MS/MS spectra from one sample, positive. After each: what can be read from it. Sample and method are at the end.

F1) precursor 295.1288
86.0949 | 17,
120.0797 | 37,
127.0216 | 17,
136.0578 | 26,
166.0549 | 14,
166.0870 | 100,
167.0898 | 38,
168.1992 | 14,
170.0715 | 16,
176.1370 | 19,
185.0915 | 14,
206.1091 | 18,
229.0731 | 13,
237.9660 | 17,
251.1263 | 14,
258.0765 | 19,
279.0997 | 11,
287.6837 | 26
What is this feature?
Neutral losses: C5H7NO3 to 166.0870. Formula: undetermined. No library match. Retention 195 s.

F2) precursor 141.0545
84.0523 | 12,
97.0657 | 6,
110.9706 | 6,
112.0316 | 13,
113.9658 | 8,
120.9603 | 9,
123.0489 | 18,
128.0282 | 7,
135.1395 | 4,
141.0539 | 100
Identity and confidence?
Best ion formula, uncertain: C7H9O3+. A better scan would help confirm this. Retention 215 s.

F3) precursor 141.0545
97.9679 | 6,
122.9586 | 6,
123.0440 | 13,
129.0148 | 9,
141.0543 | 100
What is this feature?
Ion C7H9O3+, likely [M+H]+ of C7H8O3; structure open. Retention 216 s.

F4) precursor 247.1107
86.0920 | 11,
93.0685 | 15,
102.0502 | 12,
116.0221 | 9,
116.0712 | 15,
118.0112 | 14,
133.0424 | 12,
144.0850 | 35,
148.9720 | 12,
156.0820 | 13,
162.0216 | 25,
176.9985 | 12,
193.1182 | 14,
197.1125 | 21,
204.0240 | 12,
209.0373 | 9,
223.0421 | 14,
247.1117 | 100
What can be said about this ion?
Best ion formula, uncertain: C10H19N2O3S+. A better scan would help confirm this. Retention 229 s.

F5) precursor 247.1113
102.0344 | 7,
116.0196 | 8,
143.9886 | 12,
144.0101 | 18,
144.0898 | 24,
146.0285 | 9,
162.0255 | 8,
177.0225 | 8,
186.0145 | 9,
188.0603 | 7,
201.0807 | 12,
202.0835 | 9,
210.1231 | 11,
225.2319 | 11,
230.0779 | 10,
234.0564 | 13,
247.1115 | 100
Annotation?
Best ion formula, uncertain: C10H19N2O3S+. A better scan would help confirm this. Retention 230 s.

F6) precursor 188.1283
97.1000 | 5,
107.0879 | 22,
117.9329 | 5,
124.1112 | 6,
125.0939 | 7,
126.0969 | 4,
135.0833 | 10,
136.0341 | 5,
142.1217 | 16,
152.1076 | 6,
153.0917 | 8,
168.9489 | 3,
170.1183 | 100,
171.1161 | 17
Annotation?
Ion C9H18NO3+, likely [M+H]+ of C9H17NO3; structure open. A better scan would help confirm this. Confidence 0.89. Retention 232 s.
Ranked candidates for C9H17NO3 [M+H]+: 9-amino-9-oxononanoic acid, NC(=O)CCCCCCCC(=O)O: 28%; 3-(2-amino-2-oxoethyl)-5-methylhexanoic acid, CC(C)CC(CC(N)=O)CC(=O)O: 5%; other: 67%
Assigned peaks: 124.1112: C8H14N+ (CH2O2 + H2O lost); 142.1217: C8H16NO+ (CH2O2 lost); 152.1076: C9H14NO+ (2 H2O lost); 153.0917: C9H13O2+ (H2O + NH3 lost); 170.1183: C9H16NO2+ (H2O lost)

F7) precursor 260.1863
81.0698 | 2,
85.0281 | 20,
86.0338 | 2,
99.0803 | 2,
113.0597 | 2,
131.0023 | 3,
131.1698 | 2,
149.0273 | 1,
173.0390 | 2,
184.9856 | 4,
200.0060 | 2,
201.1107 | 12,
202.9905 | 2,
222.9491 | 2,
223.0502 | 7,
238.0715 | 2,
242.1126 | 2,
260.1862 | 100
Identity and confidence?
Composition C13H26NO4+; not identified further. Retention 239 s.

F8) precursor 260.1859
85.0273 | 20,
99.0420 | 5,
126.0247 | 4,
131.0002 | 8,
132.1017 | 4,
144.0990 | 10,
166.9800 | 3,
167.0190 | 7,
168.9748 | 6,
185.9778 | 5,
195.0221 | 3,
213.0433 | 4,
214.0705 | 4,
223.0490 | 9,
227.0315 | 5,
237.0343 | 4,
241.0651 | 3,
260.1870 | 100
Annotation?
Best ion formula, uncertain: C13H26NO4+. Retention 240 s.

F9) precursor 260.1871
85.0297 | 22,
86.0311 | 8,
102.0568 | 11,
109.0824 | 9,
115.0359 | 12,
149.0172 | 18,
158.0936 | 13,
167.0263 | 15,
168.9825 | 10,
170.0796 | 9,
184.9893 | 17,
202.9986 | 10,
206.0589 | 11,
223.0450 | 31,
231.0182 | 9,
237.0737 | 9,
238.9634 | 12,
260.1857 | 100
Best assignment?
Composition C13H26NO4+; not identified further. A better scan would help confirm this. Retention 242 s.

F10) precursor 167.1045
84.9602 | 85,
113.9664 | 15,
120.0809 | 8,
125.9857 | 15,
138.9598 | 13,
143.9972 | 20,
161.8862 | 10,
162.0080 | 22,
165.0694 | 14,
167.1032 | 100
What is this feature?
Best ion formula, uncertain: C8H16NaO2+. This ion alone may not settle the call. Some main peaks are unassigned, so the spectrum may be mixed. Retention 243 s.

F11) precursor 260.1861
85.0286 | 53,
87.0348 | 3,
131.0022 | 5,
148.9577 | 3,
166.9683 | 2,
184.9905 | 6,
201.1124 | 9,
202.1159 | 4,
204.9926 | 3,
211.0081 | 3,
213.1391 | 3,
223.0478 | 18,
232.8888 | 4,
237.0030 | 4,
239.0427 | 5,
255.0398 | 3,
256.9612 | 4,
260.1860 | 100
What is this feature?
Best ion formula, uncertain: C13H26NO4+. Class: Fatty Acyls. Confidence 0.58. Retention 243 s.
Assigned peaks: 85.0286: C4H5O2+; 201.1124: C10H17O4+ (C3H9N lost); 260.1860: C13H26NO4+ (precursor)

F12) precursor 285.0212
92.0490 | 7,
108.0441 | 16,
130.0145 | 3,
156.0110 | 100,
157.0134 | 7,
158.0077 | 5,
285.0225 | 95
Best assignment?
Tentatively Sulfaclozine, Nc1ccc(S(=O)(=O)Nc2cncc(Cl)n2)cc1 (C10H9ClN4O2S, [M+H]+). A better scan would help confirm this. Confidence 0.54. Retention 244 s.
Ranked candidates for C10H9ClN4O2S [M+H]+: Sulfaclozine, Nc1ccc(S(=O)(=O)Nc2cncc(Cl)n2)cc1: 54%; Sulfachloropyridazine, Nc1ccc(S(=O)(=O)Nc2ccc(Cl)nn2)cc1: 27%; other: 19%
Assigned peaks: 92.0490: C6H6N+; 108.0441: C6H6NO+; 156.0110: C6H6NO2S+; 285.0225: C10H10ClN4O2S+ (precursor)

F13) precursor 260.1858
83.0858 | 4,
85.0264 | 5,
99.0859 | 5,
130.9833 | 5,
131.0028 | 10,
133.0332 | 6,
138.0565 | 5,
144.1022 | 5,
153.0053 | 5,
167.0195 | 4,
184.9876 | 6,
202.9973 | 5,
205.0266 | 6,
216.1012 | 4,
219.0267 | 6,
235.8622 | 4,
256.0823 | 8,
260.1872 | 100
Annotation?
Composition C13H26NO4+; not identified further. A better scan would help confirm this. Retention 245 s.

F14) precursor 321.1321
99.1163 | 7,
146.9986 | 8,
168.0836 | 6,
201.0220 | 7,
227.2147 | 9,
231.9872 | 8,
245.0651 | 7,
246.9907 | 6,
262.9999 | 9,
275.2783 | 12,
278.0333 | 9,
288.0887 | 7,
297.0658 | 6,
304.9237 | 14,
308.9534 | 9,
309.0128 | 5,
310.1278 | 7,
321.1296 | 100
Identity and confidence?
Composition C15H22NaO6+; not identified further. This ion alone may not settle the call. Retention 260 s.

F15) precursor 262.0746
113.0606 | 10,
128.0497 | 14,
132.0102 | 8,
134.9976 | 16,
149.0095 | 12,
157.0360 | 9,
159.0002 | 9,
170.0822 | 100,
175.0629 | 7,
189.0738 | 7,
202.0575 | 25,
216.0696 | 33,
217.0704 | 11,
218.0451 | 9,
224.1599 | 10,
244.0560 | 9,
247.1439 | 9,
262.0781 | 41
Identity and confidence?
Neutral losses: CH2O2 to 216.0696. Fragments with one fitting formula: 128.0497 C9H6N+. Formula: undetermined. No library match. Retention 263 s.

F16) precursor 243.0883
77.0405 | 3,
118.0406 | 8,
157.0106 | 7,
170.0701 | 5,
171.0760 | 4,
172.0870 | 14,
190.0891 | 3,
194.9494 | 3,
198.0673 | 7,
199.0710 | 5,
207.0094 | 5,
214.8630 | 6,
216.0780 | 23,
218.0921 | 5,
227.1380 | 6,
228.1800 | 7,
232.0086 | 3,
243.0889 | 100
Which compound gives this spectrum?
[M+H]+ of C12H10N4O2; probably lumichrome, Cc1cc2nc3[nH]c(=O)[nH]c(=O)c3nc2cc1C or a near isomer. Retention 265 s.

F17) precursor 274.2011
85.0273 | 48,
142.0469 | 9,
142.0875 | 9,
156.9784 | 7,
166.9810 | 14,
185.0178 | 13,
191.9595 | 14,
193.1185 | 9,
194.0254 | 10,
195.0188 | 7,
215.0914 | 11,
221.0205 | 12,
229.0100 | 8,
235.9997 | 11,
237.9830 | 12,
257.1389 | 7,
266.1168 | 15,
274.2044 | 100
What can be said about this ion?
Best ion formula, uncertain: C14H28NO4+. A better scan would help confirm this. Retention 269 s.

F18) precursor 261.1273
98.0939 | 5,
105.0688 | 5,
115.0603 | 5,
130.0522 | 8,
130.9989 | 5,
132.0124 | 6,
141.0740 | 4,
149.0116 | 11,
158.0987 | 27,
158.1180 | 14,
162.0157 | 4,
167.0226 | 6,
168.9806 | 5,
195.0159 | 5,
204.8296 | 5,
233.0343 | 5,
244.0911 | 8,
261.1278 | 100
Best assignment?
Composition C11H21N2O3S+; not identified further. A better scan would help confirm this. Retention 271 s.

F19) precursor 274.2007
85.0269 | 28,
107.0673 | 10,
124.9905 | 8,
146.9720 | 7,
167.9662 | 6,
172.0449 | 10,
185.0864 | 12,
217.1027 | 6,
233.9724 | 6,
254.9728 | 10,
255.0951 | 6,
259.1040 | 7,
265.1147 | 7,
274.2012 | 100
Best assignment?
Best ion formula, uncertain: C14H28NO4+. A better scan would help confirm this. Retention 273 s.

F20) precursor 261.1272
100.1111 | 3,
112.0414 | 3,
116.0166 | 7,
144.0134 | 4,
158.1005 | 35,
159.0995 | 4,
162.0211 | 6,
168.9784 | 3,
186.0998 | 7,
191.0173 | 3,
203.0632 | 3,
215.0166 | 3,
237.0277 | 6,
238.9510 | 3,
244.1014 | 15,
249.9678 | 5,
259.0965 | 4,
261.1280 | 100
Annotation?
Best ion formula, uncertain: C11H21N2O3S+. Confidence 0.58. Retention 273 s.
Assigned peaks: 100.1111: C6H14N+; 116.0166: C4H6NOS+; 158.1005: C8H16NS+; 162.0211: C5H8NO3S+ (C6H13N lost); 244.1014: C11H18NO3S+ (NH3 lost); 261.1280: C11H21N2O3S+ (precursor)

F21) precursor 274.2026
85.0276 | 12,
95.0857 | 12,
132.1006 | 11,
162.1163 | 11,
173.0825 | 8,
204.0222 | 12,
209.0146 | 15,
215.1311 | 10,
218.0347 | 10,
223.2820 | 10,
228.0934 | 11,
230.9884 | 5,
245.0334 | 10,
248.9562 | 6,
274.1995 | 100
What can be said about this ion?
Best ion formula, uncertain: C14H28NO4+. A better scan would help confirm this. Retention 274 s.

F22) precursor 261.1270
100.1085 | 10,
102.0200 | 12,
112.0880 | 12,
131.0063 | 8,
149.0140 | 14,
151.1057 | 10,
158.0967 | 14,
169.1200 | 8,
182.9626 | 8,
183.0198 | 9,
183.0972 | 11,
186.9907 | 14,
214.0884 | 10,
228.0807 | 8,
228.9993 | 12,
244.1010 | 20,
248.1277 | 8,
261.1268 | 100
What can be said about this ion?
Best ion formula, uncertain: C11H21N2O3S+. A better scan would help confirm this. Retention 274 s.

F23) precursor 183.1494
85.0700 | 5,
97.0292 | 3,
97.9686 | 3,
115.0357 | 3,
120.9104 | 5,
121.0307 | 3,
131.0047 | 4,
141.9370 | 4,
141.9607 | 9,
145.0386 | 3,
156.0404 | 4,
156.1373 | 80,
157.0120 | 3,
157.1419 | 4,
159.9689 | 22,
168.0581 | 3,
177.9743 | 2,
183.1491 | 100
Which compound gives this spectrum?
Composition C10H19N2O+; not identified further. A better scan would help confirm this. Retention 276 s.

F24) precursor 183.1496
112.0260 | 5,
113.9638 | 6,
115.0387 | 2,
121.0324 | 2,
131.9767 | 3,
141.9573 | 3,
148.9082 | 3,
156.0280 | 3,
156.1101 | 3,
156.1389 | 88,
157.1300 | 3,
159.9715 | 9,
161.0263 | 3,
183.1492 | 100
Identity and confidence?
Ion C10H19N2O+, likely [M+H]+ of C10H18N2O; structure open. Confidence 0.90. Retention 277 s.
Assigned peaks: 156.1389: C9H18NO+ (HCN lost); 183.1492: C10H19N2O+ (precursor)

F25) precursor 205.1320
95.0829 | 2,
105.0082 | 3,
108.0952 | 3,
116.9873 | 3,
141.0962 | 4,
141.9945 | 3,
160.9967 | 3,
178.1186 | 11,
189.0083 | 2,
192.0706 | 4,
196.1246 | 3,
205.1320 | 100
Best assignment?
Composition C10H18N2NaO+; not identified further. This ion alone may not settle the call. Retention 278 s.

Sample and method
Organism: Mus musculus
Instrument: Bruker impact HD (Q-TOF)
Preparation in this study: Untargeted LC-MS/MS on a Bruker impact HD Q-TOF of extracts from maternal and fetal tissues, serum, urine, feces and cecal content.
Material: fetal liver
Time: embryonic day 17.5
Project: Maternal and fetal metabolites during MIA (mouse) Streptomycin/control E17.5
